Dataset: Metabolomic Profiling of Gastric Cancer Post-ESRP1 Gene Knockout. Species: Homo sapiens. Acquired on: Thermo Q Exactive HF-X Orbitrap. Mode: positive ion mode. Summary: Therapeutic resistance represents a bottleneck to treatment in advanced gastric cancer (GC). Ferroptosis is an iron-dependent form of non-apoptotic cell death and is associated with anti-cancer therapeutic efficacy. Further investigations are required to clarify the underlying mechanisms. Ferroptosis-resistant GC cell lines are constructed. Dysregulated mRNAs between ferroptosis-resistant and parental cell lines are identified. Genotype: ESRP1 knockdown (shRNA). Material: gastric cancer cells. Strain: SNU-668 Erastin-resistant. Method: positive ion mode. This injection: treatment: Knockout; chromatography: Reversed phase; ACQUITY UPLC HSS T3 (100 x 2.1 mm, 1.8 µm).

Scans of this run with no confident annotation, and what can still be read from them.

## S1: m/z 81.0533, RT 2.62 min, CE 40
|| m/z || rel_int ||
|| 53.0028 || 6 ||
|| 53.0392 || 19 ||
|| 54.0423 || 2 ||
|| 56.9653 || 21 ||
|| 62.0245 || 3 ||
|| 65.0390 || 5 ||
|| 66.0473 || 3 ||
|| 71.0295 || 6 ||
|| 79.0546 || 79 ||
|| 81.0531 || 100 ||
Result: No confident match or formula. The spectrum may be mixed.

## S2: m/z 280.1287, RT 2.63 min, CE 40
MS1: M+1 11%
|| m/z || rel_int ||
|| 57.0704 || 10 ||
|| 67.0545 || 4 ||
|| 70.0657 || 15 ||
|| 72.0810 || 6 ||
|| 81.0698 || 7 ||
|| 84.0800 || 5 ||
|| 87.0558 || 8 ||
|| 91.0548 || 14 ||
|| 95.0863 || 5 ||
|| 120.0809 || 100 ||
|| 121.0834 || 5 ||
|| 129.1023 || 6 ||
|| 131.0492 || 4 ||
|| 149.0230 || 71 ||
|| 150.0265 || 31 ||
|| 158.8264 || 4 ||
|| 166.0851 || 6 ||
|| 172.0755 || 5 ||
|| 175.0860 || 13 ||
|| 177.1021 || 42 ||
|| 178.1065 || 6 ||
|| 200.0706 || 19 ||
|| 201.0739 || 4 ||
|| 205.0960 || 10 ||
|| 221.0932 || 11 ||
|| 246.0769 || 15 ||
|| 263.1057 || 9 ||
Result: Fragment formulas: 200.0706 C12H10NO2+, 177.1021 C10H13N2O+, 149.0230 C8H5O3+, 120.0809 C8H10N+. Likely asparaginyl-phenylalanine, NC(=O)CC(N)C(=O)NC(Cc1ccccc1)C(=O)O or a close isomer (C13H17N3O4, [M+H]+).
Ranked candidates for C13H17N3O4 [M+H]+: asparaginyl-phenylalanine, NC(=O)CC(N)C(=O)NC(Cc1ccccc1)C(=O)O, p=81% | other, p=19%

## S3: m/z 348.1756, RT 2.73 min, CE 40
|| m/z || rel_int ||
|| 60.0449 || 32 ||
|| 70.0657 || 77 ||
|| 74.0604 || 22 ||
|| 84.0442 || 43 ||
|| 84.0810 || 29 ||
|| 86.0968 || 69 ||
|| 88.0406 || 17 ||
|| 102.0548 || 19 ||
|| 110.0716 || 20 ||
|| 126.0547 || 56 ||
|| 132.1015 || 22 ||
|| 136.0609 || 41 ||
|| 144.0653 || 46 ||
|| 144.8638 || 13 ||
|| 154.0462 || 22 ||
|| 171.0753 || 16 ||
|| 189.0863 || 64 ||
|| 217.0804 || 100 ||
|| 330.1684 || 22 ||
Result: C14H26N3O7+; most likely C14H25N3O7 as [M+H]+. No structure assigned.

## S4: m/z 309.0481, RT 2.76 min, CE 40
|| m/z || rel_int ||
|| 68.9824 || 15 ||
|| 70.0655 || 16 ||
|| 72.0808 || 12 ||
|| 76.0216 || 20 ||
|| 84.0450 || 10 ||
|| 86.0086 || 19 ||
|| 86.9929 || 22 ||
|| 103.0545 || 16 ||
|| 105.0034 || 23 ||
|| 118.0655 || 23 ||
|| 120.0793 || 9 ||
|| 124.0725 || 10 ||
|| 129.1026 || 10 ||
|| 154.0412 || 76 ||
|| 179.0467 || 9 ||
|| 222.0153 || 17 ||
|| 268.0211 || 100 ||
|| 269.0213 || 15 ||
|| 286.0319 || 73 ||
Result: Small ions: 118.0655 C8H8N+, 103.0545 C8H7+, 84.0450 C4H6NO+, 72.0808 C4H10N+, 70.0655 C4H8N+.

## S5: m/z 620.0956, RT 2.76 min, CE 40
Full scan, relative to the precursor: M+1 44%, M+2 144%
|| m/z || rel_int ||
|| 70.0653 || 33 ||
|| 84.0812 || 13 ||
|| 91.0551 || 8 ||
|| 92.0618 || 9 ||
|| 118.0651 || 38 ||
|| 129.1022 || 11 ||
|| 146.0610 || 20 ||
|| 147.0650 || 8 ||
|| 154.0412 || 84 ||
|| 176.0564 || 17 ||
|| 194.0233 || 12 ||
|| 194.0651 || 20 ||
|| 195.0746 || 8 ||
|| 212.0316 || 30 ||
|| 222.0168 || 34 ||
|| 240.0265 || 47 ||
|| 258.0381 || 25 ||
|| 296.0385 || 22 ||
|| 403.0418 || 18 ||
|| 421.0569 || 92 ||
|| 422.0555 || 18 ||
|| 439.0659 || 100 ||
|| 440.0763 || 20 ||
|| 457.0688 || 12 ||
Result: Small ions: 129.1022 C6H13N2O+, 118.0651 C8H8N+, 84.0812 C5H10N+, 70.0653 C4H8N+.

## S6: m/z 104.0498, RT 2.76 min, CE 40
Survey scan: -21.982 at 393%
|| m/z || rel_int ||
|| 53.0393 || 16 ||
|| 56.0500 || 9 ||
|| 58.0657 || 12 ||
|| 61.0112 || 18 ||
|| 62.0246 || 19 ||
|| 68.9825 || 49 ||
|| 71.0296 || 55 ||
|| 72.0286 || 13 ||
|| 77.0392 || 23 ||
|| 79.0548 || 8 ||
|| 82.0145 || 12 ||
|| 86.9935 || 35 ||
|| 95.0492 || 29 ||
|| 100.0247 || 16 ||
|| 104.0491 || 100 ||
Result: Precursor loses HCN to 77.0392. Small ions: 77.0392 C6H5+.

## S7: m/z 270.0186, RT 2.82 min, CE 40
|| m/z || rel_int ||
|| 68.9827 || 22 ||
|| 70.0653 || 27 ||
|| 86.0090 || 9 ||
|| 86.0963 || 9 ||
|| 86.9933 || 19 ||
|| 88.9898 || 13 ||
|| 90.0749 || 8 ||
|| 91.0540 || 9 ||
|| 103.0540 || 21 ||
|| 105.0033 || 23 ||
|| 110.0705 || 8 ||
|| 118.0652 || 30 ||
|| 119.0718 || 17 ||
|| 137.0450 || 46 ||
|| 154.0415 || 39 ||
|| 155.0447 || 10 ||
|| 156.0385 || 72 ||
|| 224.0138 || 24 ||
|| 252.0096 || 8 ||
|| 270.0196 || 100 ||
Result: Precursor loses H2O to 252.0096, CH2O2 to 224.0138. Small ions: 118.0652 C8H8N+, 91.0540 C7H7+.

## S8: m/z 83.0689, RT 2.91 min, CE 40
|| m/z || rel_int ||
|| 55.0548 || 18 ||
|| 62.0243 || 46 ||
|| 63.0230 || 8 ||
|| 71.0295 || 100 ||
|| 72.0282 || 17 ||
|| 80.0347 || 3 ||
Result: No annotation. The spectrum may be mixed.

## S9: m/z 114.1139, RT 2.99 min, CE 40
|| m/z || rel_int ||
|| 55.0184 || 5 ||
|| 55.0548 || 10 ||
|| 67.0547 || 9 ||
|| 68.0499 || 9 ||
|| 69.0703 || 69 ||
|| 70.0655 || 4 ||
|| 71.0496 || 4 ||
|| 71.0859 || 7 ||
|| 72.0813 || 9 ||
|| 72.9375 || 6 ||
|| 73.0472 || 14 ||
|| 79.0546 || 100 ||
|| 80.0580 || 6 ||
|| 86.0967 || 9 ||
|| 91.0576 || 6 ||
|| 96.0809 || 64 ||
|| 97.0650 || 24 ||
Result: Small ions: 86.0967 C5H12N+, 72.0813 C4H10N+, 71.0859 C5H11+, 69.0703 C5H9+, 55.0548 C4H7+. The spectrum may be mixed.

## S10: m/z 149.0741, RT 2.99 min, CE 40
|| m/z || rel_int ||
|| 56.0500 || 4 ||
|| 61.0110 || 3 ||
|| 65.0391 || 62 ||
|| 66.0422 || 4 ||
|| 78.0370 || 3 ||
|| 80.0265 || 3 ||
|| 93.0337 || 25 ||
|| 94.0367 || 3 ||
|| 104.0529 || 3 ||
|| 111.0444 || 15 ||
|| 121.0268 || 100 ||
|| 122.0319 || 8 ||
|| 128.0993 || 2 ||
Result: Unassigned. The spectrum may be mixed.

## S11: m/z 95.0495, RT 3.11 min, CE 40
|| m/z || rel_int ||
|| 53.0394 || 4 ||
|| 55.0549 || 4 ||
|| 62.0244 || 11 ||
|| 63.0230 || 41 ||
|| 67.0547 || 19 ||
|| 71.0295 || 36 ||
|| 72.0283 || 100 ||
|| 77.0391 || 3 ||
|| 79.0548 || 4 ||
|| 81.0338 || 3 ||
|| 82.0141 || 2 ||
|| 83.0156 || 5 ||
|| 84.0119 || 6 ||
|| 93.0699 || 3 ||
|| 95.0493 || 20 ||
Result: Precursor loses CH4O to 63.0230. Small ions: 67.0547 C5H7+, 63.0230 C5H3+. The spectrum may be mixed.

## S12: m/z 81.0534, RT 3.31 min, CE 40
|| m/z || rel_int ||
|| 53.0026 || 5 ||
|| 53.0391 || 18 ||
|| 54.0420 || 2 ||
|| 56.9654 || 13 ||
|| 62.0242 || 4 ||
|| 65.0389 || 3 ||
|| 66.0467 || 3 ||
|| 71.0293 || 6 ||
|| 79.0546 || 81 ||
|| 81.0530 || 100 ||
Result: Unassigned. The spectrum may be mixed.

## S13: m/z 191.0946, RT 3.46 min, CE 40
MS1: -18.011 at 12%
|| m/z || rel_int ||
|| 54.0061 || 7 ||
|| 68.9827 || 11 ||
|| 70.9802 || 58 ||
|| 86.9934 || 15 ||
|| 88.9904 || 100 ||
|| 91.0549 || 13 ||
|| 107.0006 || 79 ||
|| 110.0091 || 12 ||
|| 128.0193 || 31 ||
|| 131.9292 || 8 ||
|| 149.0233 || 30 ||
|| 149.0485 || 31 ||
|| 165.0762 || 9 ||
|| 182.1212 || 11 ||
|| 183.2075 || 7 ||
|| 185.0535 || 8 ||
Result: Precursor loses C3H6 to 149.0485.

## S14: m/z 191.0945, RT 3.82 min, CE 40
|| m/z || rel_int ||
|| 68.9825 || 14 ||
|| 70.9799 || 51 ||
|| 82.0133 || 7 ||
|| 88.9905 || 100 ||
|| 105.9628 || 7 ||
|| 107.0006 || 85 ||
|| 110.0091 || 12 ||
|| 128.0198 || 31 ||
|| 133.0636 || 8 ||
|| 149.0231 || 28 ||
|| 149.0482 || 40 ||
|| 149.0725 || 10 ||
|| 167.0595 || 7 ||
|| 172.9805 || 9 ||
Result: Precursor loses C3H6 to 149.0482.

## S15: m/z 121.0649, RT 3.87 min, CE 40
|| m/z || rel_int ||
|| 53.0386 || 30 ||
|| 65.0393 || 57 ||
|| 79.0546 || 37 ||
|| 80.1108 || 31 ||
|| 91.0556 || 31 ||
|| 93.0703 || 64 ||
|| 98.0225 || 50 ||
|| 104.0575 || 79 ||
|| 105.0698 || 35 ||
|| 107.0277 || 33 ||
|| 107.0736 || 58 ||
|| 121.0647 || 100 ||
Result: Composition C8H9O+; not identified further. This scan alone may not settle the call. The spectrum may be mixed.

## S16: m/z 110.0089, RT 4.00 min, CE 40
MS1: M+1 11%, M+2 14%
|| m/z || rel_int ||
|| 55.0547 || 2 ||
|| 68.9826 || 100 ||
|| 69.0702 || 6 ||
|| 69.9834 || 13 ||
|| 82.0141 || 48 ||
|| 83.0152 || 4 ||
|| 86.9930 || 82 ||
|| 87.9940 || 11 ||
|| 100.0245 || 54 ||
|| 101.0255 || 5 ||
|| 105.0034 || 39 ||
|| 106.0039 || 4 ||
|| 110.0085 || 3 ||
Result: Reads as magnesium adduct ion (MgC3H4NO2+).
